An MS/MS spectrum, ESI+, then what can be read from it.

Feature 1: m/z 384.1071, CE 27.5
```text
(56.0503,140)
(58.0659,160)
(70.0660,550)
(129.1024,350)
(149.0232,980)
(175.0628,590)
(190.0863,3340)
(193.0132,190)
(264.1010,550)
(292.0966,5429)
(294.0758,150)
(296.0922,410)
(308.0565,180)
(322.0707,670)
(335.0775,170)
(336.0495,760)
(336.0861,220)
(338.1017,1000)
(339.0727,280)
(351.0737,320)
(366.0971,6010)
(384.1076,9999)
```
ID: C20H18NO7+; most likely C20H17NO7 as [M+H]+. No structure assigned. Confidence 0.84.
Annotated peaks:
- 70.0660 C4H8N+
- 149.0232 C8H5O3+
- 190.0863 C11H12NO2+
- 292.0966 C18H14NO3+ loss of C2H4O4
- 296.0922 C17H14NO4+ loss of C3H4O3
- 322.0707 C18H12NO5+ loss of C2H6O2
- 338.1017 C19H16NO5+ loss of CH2O2
- 366.0971 C20H16NO6+ loss of H2O
- 384.1076 C20H18NO7+ (precursor)
Candidates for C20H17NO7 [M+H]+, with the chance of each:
- COc1cc2c(cc1OC)C(C(=O)c1ccc3c(c1C(=O)O)OCO3)=NCC2 (in silico) 12%
- COc1cc2c(cc1OC)C1(NCC2)OC(=O)c2c(ccc3c2OCO3)C1=O (in silico) 3%
- other 85%

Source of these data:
Organism listed for the study: Astragalus membranaceus
Mass spectrometer: Q Exactive
Project: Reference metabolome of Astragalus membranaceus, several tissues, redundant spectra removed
